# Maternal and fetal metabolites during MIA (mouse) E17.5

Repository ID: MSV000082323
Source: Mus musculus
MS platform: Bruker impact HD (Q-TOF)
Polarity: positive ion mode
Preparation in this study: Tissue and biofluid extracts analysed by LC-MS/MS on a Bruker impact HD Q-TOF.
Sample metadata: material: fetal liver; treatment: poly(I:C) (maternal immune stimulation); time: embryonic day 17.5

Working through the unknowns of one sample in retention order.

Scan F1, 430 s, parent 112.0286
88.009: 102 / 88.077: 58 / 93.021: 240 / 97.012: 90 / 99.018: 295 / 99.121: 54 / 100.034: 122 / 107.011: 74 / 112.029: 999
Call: Not annotated.

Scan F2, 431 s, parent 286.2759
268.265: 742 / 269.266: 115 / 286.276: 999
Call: Likely formula C17H35NO2 ([M+H]+, ion C17H36NO2+). A better scan would help confirm this.
Peaks:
286.276: C17H36NO2+ (precursor)
268.265: C17H34NO+ (loss of H2O)

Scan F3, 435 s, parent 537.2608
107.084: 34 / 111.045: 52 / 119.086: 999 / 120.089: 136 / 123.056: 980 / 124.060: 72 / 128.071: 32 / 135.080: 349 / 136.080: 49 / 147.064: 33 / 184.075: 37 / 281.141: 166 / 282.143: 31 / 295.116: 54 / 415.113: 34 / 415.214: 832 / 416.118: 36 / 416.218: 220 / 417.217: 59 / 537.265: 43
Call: Small ions: 119.086 C9H11+, 111.045 C6H7O2+.

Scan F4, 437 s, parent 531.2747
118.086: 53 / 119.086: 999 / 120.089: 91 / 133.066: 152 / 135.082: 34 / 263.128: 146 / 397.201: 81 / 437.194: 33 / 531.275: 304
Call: Small ions: 119.086 C9H11+, 118.086 C5H12NO2+.

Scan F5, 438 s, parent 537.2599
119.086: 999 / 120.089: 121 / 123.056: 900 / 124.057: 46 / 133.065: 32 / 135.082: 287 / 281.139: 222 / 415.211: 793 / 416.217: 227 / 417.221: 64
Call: Ranked ion formulas (unconfirmed): C30H37N2O7+ 0.09. Small ions: 135.082 C9H11O+, 119.086 C9H11+.

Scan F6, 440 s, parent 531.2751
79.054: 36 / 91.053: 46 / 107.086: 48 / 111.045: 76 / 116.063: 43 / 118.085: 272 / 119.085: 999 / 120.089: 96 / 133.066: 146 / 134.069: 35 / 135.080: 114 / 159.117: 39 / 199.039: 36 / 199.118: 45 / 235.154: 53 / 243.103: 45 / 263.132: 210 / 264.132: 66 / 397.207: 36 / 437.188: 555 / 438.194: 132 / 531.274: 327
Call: Small ions: 119.085 C9H11+, 118.085 C5H12NO2+, 111.045 C6H7O2+.

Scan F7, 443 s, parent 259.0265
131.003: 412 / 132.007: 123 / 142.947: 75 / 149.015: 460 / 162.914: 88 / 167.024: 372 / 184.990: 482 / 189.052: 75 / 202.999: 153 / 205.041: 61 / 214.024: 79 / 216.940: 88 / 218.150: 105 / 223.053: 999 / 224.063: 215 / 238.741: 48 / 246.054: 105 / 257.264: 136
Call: Likely metal adduct ion.

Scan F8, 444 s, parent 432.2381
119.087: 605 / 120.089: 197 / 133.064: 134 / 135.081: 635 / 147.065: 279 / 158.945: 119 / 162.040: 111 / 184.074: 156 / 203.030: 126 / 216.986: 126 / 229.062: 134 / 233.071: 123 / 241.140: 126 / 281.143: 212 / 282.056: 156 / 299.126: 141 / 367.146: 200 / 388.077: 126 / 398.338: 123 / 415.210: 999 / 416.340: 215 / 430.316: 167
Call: Best ion formula, uncertain: C24H34NO6+.
Peaks:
415.210: C24H31O6+ (loss of NH3)
299.126: C18H19O4+ (loss of C6H15NO2)
184.074: C12H10NO+
162.040: C5H8NO5+
147.065: C6H11O4+
135.081: C9H11O+
133.064: C9H9O+
119.087: C9H11+

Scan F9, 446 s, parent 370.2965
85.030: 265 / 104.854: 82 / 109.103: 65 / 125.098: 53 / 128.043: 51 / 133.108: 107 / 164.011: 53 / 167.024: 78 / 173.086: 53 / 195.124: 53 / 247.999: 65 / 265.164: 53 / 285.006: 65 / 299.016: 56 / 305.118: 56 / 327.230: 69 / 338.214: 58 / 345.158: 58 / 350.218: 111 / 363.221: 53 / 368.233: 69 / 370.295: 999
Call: Best ion formula, uncertain: C21H40NO4+.

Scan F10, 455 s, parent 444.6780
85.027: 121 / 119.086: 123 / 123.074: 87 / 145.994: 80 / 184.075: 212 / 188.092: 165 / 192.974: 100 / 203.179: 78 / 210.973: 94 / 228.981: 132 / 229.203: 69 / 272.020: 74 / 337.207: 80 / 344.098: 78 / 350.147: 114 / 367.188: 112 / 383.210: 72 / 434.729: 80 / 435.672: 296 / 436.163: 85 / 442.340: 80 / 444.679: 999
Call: Small ions: 119.086 C9H11+.

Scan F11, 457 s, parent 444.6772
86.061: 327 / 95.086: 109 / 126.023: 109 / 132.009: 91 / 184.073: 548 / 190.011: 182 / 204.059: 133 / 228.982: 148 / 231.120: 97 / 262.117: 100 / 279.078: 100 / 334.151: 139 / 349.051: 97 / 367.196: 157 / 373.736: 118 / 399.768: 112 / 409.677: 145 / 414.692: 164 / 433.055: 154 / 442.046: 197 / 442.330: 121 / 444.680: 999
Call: Small ions: 95.086 C7H11+, 86.061 C4H8NO+.

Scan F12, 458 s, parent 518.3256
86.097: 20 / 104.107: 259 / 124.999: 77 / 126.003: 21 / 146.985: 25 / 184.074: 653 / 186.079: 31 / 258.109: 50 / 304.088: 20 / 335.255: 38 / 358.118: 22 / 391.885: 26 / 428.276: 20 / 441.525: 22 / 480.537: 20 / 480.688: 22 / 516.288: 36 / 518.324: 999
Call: Likely the lipid LPC 18:3 (C26H48NO7P, [M+H]+).
Peaks:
518.324: C26H49NO7P+ (precursor)
335.255: C21H35O3+ (loss of C5H14NO4P)
258.109: C8H21NO6P+
184.074: C5H15NO4P+
124.999: C2H6O4P+
104.107: C5H14NO+

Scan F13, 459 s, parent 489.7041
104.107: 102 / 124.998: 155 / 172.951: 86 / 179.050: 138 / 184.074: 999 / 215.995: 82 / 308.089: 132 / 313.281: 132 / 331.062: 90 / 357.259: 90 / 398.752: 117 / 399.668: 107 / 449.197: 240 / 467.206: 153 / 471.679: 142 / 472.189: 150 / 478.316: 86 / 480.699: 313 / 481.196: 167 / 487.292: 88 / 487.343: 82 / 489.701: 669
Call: Small ions: 104.107 C5H14NO+.

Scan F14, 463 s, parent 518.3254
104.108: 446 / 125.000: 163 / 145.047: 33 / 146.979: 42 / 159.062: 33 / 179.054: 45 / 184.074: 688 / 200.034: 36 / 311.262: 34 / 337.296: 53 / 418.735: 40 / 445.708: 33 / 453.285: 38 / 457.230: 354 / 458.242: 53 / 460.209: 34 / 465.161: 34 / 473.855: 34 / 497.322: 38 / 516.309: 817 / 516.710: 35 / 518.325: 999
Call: Likely formula C26H48NO7P ([M+H]+, ion C26H49NO7P+). Class: Glycerophospholipids.
Peaks:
518.325: C26H49NO7P+ (precursor)
200.034: C11H6NO3+
184.074: C5H15NO4P+
125.000: C2H6O4P+
104.108: C5H14NO+

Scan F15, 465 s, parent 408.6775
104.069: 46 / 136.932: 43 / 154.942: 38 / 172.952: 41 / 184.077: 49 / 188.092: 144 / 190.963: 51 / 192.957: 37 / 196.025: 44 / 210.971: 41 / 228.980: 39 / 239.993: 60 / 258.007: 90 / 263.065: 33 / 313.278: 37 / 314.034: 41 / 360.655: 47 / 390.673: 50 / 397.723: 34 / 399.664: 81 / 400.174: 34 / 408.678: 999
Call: Small ions: 104.069 C4H10NO2+.
